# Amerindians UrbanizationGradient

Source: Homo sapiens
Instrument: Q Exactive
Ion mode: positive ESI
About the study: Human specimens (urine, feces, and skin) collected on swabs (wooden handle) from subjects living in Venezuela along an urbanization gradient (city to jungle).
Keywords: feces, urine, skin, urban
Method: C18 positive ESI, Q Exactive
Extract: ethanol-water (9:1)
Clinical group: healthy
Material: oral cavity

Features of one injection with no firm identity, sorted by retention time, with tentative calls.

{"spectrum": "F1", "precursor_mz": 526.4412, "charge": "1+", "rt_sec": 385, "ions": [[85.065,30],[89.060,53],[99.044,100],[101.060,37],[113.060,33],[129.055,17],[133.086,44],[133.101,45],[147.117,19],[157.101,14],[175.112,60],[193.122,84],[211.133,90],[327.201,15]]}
Small ions: 157.101 C12H13+, 147.117 C11H15+, 133.101 C10H13+, 89.060 C4H9O2+. Often a marker: 89.060 (polyethylene glycol unit); isomers are possible. Formula: undetermined. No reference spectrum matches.

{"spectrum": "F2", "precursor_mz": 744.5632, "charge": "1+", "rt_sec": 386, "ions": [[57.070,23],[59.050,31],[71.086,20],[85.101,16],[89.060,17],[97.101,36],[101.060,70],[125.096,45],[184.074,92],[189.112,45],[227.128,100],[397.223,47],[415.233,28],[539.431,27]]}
Small ions: 97.101 C7H13+, 89.060 C4H9O2+, 85.101 C6H13+, 71.086 C5H11+, 59.050 C3H7O+, 57.070 C4H9+. Often a marker: 89.060 (polyethylene glycol unit); isomers are possible. Formula: undetermined. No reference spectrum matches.

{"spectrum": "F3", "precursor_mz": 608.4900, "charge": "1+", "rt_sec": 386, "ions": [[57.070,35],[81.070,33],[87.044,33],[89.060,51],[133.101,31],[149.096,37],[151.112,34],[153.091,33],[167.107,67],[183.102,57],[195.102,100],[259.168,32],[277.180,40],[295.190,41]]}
Ion formula probably C36H66NO6+. Another ion of the same compound would help confirm this.
Fragment ions: 295.190 = C17H27O4+; 277.180 = C17H25O3+; 259.168 = C17H23O2+; 195.102 = C11H15O3+; 183.102 = C10H15O3+; 167.107 = C10H15O2+; 153.091 = C9H13O2+; 151.112 = C10H15O+; 149.096 = C10H13O+; 133.101 = C10H13+; 87.044 = C4H7O2+; 81.070 = C6H9+; 57.070 = C4H9+

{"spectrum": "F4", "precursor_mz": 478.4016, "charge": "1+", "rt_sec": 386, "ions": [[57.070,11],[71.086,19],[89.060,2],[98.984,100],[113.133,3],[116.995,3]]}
Small ions: 71.086 C5H11+, 57.070 C4H9+. Formula candidates: C26H57NO4P+ (93% of fragment height). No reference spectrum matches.

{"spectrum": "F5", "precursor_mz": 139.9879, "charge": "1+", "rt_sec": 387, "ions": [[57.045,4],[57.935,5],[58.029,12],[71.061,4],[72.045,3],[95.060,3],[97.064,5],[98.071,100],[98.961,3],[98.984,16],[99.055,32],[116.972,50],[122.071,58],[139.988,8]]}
Formula: undetermined. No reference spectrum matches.

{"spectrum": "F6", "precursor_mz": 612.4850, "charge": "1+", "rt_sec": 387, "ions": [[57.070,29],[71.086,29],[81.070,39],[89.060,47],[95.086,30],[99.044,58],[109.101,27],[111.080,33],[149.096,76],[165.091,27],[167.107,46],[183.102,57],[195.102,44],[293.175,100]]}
Ion formula probably C35H66NO7+.
Fragment ions: 293.175 = C17H25O4+; 195.102 = C11H15O3+; 183.102 = C10H15O3+; 167.107 = C10H15O2+; 165.091 = C10H13O2+; 149.096 = C10H13O+; 111.080 = C7H11O+; 109.101 = C8H13+; 99.044 = C5H7O2+; 95.086 = C7H11+; 81.070 = C6H9+; 71.086 = C5H11+; 57.070 = C4H9+

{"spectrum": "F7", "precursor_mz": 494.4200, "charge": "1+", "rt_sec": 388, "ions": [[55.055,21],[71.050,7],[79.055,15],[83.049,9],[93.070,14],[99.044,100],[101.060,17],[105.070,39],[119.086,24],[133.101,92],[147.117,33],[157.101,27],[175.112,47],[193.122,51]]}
Likely formula C30H52O4 ([M+NH4]+, ion C30H56NO4+).
Fragment ions: 193.122 = C12H17O2+; 175.112 = C12H15O+; 157.101 = C12H13+; 147.117 = C11H15+; 133.101 = C10H13+; 119.086 = C9H11+; 105.070 = C8H9+; 101.060 = C5H9O2+; 99.044 = C5H7O2+; 93.070 = C7H9+; 83.049 = C5H7O+; 79.055 = C6H7+; 71.050 = C4H7O+; 55.055 = C4H7+

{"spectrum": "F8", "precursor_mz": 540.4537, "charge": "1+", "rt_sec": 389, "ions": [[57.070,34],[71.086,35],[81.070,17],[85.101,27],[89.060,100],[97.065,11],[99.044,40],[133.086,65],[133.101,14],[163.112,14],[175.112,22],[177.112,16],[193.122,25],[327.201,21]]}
Small ions: 133.101 C10H13+, 89.060 C4H9O2+, 85.101 C6H13+, 81.070 C6H9+, 71.086 C5H11+, 57.070 C4H9+. Often a marker: 89.060 (polyethylene glycol unit); isomers are possible. Formula: undetermined. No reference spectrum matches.

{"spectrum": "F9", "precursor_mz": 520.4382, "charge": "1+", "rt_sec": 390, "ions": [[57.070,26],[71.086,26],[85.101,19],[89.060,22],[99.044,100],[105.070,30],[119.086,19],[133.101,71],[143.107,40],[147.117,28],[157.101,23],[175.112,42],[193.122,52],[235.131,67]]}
Small ions: 157.101 C12H13+, 147.117 C11H15+, 133.101 C10H13+, 119.086 C9H11+, 105.070 C8H9+, 89.060 C4H9O2+, 85.101 C6H13+, 71.086 C5H11+, 57.070 C4H9+. Often a marker: 89.060 (polyethylene glycol unit); isomers are possible. Formula: undetermined. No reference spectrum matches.

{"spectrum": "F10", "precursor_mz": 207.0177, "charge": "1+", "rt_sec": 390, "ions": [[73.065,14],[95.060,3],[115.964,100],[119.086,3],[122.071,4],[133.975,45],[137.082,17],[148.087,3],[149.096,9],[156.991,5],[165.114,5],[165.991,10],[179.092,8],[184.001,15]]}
Reads as inorganic or metal-containing ion. A better scan would help confirm this.

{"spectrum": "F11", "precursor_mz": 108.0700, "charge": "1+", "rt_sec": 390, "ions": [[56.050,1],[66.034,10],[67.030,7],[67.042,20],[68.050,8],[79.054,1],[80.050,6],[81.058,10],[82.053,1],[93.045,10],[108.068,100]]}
Small ions: 93.045 C5H5N2+, 80.050 C5H6N+, 79.054 C6H7+, 68.050 C4H6N+, 67.030 C3H3N2+, 66.034 C4H4N+. Formula: undetermined. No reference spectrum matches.

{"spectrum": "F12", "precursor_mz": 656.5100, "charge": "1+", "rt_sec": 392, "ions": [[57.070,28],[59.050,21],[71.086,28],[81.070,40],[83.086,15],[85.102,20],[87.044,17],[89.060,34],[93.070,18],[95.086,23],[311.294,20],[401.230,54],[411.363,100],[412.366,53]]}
Ion formula C37H70NO8+; adduct and structure open. Class: Fatty Acyls. A better scan would help confirm this.
Fragment ions: 311.294 = C20H39O2+; 95.086 = C7H11+; 93.070 = C7H9+; 87.044 = C4H7O2+; 85.102 = C6H13+; 83.086 = C6H11+; 81.070 = C6H9+; 71.086 = C5H11+; 59.050 = C3H7O+; 57.070 = C4H9+

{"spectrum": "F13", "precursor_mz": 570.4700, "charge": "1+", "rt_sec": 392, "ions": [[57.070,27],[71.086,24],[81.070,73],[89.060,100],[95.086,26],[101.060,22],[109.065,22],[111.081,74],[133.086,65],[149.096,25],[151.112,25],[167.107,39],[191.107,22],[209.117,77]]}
Ion formula probably C33H64NO6+. Another ion of the same compound would help confirm this.
Fragment ions: 209.117 = C12H17O3+; 191.107 = C12H15O2+; 167.107 = C10H15O2+; 151.112 = C10H15O+; 149.096 = C10H13O+; 111.081 = C7H11O+; 109.065 = C7H9O+; 101.060 = C5H9O2+; 95.086 = C7H11+; 81.070 = C6H9+; 71.086 = C5H11+; 57.070 = C4H9+

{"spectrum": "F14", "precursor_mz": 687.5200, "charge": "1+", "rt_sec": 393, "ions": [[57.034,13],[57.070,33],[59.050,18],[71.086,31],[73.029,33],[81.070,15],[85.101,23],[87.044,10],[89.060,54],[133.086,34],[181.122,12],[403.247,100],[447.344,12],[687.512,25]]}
Small ions: 89.060 C4H9O2+, 87.044 C4H7O2+, 85.101 C6H13+, 81.070 C6H9+, 73.029 C3H5O2+, 71.086 C5H11+, 59.050 C3H7O+, 57.070 C4H9+, 57.034 C3H5O+. Often a marker: 89.060 (polyethylene glycol unit); isomers are possible. Formula: undetermined. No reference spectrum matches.

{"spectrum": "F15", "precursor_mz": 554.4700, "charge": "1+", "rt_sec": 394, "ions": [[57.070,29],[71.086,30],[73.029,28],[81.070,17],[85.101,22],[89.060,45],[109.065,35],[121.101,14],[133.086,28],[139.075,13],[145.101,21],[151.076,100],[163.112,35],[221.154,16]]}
Small ions: 145.101 C11H13+, 89.060 C4H9O2+, 85.101 C6H13+, 81.070 C6H9+, 73.029 C3H5O2+, 71.086 C5H11+, 57.070 C4H9+. Often a marker: 89.060 (polyethylene glycol unit); isomers are possible. Formula: undetermined. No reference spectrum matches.
